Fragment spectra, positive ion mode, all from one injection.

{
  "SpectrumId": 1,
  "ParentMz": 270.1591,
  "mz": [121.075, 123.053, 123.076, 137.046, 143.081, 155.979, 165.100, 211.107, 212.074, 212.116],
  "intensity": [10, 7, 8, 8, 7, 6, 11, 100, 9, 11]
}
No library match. No confident formula. By mass alone: 121.075 C7H9N2+. Retention time: 36 s.

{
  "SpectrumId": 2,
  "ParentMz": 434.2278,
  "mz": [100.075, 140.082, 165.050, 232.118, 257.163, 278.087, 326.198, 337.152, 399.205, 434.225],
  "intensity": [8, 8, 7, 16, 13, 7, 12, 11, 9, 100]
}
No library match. Formula candidates: C18H38NNaO7P+, score 0.29. Retention time: 36 s.

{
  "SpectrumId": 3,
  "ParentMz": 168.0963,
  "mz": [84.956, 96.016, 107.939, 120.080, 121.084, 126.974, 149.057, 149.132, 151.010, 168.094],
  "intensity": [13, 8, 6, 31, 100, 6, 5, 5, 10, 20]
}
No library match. No confident formula. Retention time: 77 s.

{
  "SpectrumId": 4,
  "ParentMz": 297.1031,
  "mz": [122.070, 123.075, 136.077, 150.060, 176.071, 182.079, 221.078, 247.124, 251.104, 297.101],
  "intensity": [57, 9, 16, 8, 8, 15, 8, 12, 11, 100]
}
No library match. No confident formula. Retention time: 80 s.

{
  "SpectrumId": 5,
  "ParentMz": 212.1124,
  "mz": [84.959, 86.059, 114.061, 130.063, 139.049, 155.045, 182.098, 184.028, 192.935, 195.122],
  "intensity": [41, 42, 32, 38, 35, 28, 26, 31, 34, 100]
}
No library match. No confident formula. By mass alone: 139.049 C6H7N2O2+. Retention time: 93 s.

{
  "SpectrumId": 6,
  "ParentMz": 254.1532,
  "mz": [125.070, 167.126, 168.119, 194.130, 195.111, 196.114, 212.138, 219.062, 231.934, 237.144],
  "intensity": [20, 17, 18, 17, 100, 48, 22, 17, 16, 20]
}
Tentative composition C17H20NO+. Retention time: 94 s.

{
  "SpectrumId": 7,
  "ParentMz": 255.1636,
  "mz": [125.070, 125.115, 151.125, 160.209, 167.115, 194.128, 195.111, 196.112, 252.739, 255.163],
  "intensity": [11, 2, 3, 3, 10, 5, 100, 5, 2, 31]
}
C11H20N5O2+; most likely C11H19N5O2 as [M+H]+. No structure assigned. What was isolated is the M+1 isotope of that ion. Retention time: 111 s.

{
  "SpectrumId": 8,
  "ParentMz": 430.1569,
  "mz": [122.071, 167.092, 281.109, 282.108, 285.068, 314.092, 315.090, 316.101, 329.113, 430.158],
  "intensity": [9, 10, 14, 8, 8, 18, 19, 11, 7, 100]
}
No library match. No confident formula. Retention time: 123 s.

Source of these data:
Organism: Homo sapiens
Mass spectrometer: maXis
Study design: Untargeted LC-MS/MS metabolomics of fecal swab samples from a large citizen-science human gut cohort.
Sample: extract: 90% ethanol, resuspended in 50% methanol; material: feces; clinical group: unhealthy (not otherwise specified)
Dataset: AmericanGut3K dataset
Keywords: Fecal
Accession: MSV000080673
